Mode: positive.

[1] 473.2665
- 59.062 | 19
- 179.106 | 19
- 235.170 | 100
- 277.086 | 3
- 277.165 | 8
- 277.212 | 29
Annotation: Candidate ion formulas, none certain: C23H41N2O6S+ (82% of fragment height). Observed at 5.3 min.

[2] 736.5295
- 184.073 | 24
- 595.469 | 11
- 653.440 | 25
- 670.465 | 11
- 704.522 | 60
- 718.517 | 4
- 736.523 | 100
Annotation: Best ion formula, uncertain: C42H75NO7P+. Observed at 5.3 min.

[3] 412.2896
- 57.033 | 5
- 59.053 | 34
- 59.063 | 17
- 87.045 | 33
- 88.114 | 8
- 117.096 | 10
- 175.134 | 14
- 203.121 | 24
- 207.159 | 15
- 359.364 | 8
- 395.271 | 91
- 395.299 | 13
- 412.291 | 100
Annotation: Low-mass fragments fit 87.045 C4H7O2+, 57.033 C3H5O+. Observed at 5.4 min.

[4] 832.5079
- 313.274 | 6 "C19H37O3+"
- 385.273 | 4
- 386.281 | 4
- 599.506 | 100
- 645.482 | 6
- 647.501 | 6
- 730.537 | 4
- 771.523 | 10
- 786.514 | 9
- 788.540 | 16
- 793.513 | 27
- 832.507 | 17 "C44H76NNaO10P+ (precursor)"
Annotation: Probably PS 38:5, C44H76NO10P, as [M+Na]+. This ion alone may not settle the call. Estimated probability 0.73. Observed at 5.4 min.

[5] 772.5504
- 124.999 | 4
- 184.073 | 96 "C5H15NO4P+"
- 185.076 | 22
- 385.273 | 27
- 388.261 | 13
- 631.500 | 10
- 759.574 | 100
Annotation: Best ion formula, uncertain: C42H79NO9P+. Estimated probability 0.78. Observed at 6.2 min.

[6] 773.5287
- 184.073 | 16 "C9H12O4+•"
- 195.002 | 6 "C3H9NaO6P+"
- 579.534 | 100
- 751.554 | 8
Annotation: C40H79NaO10P+; most likely C40H79O10P as [M+Na]+. No structure assigned. Likely class: Glycerophospholipids. Estimated probability 0.91. Observed at 6.4 min.

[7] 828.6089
- 184.073 | 27 "C5H15NO4P+"
- 627.543 | 3
- 739.466 | 3
- 786.597 | 100 "C44H85NO8P+ loss of C2H2O"
- 798.588 | 70
- 828.608 | 23 "C46H87NO9P+ (precursor)"
Annotation: Best ion formula, uncertain: C46H87NO9P+. This ion alone may not settle the call. Estimated probability 0.52. Observed at 6.7 min.

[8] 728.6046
- 184.073 | 14 "C9H12O4+•"
- 264.269 | 7 "C18H34N+"
- 548.537 | 8 "C36H70NO2+ loss of C6H12O6"
- 577.520 | 100 "C37H69O4+ loss of C5H13NO4"
- 587.528 | 4 "C35H71O6+ loss of C7H11NO2"
- 710.593 | 19 "C42H80NO7+ loss of H2O"
- 718.571 | 17
Annotation: Probably HexCer 36:1;O2, C42H81NO8, as [M+H]+. A better scan would help confirm this. Estimated probability 0.79. Observed at 6.7 min.

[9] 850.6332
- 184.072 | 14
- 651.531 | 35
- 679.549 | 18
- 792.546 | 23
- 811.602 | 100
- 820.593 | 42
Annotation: Best ion formula, uncertain: C49H89NO8P+. Observed at 6.8 min.

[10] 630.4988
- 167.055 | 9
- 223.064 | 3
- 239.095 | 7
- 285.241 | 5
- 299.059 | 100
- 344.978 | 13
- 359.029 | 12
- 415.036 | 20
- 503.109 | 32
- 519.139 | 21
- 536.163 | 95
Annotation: Reads as siloxane background ion. Estimated probability 0.95. Observed at 6.9 min.

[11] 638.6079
- 223.052 | 1
- 271.206 | 1
- 279.112 | 1
- 283.263 | 17 "C18H35O2+"
- 311.296 | 16 "C20H39O2+"
- 335.174 | 1
- 453.127 | 1
- 509.187 | 4
- 565.245 | 2
- 621.310 | 18
- 638.608 | 100 "C40H80NO4+ (precursor)"
Annotation: Best ion formula, uncertain: C40H80NO4+. Estimated probability 0.62. Observed at 7.0 min.

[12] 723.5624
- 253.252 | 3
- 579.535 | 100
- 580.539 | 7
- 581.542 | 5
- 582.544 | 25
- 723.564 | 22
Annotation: Neutral losses: C2H8NO4P to 582.544. Candidate ion formulas, none certain: C38H80N2O8P+ (100% of fragment height). Observed at 7.2 min.

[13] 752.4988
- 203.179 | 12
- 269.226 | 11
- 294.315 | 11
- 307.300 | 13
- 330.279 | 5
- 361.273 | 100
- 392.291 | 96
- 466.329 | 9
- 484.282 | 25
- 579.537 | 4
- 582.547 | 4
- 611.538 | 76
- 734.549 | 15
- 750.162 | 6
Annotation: Candidate ion formulas, none certain: C38H76NO9P2+ (89% of fragment height). Observed at 7.2 min.

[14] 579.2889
- 301.140 | 100 "C16H22NaO4+"
- 449.338 | 13
- 449.366 | 3
- 579.283 | 7
Annotation: Best ion formula, uncertain: C32H44NaO8+. A better scan would help confirm this. Estimated probability 0.69. Observed at 7.4 min.

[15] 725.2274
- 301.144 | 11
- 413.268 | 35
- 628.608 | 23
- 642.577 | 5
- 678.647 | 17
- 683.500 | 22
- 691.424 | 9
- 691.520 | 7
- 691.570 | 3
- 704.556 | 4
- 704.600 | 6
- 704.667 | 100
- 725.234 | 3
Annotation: Best ion formula, uncertain: C33H41O18+. Some main peaks are unassigned, so the spectrum may be mixed. Observed at 8.1 min.

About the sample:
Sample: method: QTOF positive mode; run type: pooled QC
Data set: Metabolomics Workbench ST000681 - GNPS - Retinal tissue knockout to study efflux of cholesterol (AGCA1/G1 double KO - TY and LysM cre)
